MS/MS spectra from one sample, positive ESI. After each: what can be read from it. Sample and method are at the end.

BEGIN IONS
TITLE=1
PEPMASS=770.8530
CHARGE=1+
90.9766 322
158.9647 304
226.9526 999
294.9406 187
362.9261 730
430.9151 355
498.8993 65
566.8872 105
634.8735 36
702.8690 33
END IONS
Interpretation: Probably not a sample metabolite as such: salt cluster ion, C11H7O18F6Na10+. Retention 1.1 min.

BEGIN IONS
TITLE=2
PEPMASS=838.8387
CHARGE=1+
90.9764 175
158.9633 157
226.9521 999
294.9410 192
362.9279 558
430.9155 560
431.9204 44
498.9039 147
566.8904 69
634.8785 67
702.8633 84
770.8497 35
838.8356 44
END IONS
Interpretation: Probably not a sample metabolite as such: salt cluster ion, C12H8O20F6Na11+. Retention 1.1 min.

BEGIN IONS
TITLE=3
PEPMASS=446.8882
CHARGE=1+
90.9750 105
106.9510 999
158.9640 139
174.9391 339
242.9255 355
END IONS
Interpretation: Likely inorganic or metal-containing ion. Retention 1.1 min.

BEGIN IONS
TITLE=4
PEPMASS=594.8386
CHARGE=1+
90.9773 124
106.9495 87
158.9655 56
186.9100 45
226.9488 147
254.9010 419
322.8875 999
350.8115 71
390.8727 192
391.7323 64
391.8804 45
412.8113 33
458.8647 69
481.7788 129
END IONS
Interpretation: Likely inorganic or metal-containing ion. Retention 1.1 min.

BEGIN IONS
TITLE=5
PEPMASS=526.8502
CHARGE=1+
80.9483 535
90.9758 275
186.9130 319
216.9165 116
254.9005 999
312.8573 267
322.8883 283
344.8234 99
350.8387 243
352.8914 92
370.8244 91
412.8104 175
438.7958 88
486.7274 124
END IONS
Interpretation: Likely inorganic or metal-containing ion. A better scan would help confirm this. Retention 1.1 min.

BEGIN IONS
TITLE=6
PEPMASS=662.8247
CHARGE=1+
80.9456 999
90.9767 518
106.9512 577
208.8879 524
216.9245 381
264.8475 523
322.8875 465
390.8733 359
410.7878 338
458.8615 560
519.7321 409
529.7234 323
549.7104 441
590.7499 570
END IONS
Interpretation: Likely inorganic or metal-containing ion. A better scan would help confirm this. Retention 1.1 min.

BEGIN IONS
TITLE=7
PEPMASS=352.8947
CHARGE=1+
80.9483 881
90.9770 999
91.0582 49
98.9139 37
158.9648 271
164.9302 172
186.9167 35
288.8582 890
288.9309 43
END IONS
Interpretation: Likely inorganic or metal-containing ion. Retention 1.2 min.

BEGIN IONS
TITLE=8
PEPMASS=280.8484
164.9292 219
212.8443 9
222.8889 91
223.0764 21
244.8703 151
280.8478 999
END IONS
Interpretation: Likely inorganic or metal-containing ion. Retention 1.2 min.

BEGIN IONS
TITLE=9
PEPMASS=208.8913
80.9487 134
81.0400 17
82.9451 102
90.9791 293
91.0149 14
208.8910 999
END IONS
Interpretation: Likely inorganic or metal-containing ion. Retention 1.2 min.

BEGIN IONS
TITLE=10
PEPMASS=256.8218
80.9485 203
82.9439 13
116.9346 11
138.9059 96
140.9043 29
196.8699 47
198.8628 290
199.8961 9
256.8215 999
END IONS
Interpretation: Likely inorganic or metal-containing ion. Retention 1.2 min.

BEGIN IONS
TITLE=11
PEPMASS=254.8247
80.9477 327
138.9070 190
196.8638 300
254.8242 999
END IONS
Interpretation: Likely inorganic or metal-containing ion. Retention 1.2 min.

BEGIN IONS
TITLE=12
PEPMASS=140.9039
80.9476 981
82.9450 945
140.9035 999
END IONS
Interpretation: Ion formula probably CHCl3Na+. A better scan would help confirm this. Retention 1.2 min.

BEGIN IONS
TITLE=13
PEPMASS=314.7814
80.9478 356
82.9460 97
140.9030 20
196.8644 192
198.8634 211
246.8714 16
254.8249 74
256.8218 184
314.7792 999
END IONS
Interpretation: Likely inorganic or metal-containing ion. Retention 1.2 min.

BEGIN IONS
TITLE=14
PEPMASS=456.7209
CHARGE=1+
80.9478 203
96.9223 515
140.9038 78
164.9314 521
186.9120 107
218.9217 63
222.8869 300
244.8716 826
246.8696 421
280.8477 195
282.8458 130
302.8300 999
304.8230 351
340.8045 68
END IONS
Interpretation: Likely inorganic or metal-containing ion. Retention 1.2 min.

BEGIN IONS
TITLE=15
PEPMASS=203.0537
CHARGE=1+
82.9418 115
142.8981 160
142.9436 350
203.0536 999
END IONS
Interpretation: Likely inorganic or metal-containing ion. A better scan would help confirm this. Retention 1.3 min.

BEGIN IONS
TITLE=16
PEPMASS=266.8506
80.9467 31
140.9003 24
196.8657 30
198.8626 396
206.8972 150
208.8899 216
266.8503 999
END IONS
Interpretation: Likely inorganic or metal-containing ion. Retention 1.3 min.

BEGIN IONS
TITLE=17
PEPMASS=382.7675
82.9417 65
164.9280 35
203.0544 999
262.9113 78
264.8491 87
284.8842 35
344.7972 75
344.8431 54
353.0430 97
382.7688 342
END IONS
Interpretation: Likely inorganic or metal-containing ion. A better scan would help confirm this. Retention 1.3 min.

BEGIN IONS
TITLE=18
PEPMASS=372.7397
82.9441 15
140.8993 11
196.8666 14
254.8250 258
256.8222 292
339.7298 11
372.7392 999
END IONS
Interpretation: Likely inorganic or metal-containing ion. Retention 1.3 min.

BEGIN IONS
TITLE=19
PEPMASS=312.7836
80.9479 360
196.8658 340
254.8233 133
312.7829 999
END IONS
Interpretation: Probably not a sample metabolite as such: salt cluster ion, Cl5Na6+. Retention 1.3 min.

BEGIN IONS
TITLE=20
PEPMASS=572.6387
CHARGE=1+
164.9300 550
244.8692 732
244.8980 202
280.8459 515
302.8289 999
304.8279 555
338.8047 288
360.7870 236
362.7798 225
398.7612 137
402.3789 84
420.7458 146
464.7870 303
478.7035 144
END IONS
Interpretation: Likely inorganic or metal-containing ion. Retention 1.3 min.

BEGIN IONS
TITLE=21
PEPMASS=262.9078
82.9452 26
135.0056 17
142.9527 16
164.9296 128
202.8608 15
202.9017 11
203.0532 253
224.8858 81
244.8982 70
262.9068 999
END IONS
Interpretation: Likely inorganic or metal-containing ion. Retention 1.3 min.

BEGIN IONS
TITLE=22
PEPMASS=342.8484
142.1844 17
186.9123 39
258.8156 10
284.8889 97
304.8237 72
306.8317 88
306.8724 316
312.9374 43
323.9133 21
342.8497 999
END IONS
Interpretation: Likely inorganic or metal-containing ion. Retention 1.3 min.

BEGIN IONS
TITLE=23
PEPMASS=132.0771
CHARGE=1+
87.0551 140 C3H7N2O+
87.0778 59
90.0551 999 C3H8NO2+
114.0642 124
132.0754 478 precursor
END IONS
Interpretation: [M+H]+ of C4H9N3O2, probably Creatine, CN(CC(=O)O)C(=N)N. Class: Carboxylic acids and derivatives. Retention 1.3 min.
Chance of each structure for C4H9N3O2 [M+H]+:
Creatine, CN(CC(=O)O)C(=N)N (0.86)
not listed (0.14)

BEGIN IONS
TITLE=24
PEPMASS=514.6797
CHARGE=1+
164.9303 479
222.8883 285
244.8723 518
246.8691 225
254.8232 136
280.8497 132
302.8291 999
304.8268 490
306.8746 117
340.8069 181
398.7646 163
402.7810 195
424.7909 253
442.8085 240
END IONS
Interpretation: Likely inorganic or metal-containing ion. Retention 1.4 min.

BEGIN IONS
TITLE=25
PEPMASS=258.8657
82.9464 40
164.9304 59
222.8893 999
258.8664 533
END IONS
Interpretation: Likely inorganic or metal-containing ion. Retention 1.4 min.

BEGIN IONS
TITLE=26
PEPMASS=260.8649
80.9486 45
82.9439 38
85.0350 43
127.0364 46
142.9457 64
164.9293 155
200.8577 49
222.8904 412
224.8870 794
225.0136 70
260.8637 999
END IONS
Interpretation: Likely inorganic or metal-containing ion. Retention 1.5 min.

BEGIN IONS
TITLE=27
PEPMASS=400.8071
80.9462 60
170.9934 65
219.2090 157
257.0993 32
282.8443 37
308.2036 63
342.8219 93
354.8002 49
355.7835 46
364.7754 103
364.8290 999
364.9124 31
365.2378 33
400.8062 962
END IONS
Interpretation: Likely inorganic or metal-containing ion. A better scan would help confirm this. Retention 1.5 min.

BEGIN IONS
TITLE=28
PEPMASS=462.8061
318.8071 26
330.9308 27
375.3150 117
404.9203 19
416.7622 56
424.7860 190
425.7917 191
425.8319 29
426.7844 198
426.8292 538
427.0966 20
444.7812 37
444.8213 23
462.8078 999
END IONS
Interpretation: Precursor loses HCl to 426.8292, 2 H2O to 426.7844, C2H6O to 416.7622. Retention 1.5 min.

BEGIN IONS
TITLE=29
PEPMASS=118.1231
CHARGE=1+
58.0647 358 C3H8N+
59.0734 903
60.0761 77
72.0822 315
84.9580 78
100.1128 224 C6H14N+
118.1227 999 precursor
END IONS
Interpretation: [M+H]+ of C6H15NO, probably N,N-Diethylethanolamine, CCN(CC)CCO. Class: Organonitrogen compounds. Retention 1.5 min.
Chance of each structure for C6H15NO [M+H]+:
N,N-Diethylethanolamine, CCN(CC)CCO (0.77)
not listed (0.23)

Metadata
Organism or sample type: Mus musculus
MS platform: 6545 Q-TOF LC/MS
Preparation in this study: BALF extracted with chloroform-methanol-water (1:3:1); LC-MS/MS on Agilent 6545 Q-TOF, Poroshell 120 SB-C18 column (2.1x100 mm, 2.7 um), positive mode.
Material: bronchoalveolar lavage fluid
Health: ARDS model
Latitude and longitude as deposited: 40.00 N, 83.02 W
Extract: chloroform-methanol-water (1:3:1)
Treatment: LPS ARDS plus IL4 engineered EVs
Data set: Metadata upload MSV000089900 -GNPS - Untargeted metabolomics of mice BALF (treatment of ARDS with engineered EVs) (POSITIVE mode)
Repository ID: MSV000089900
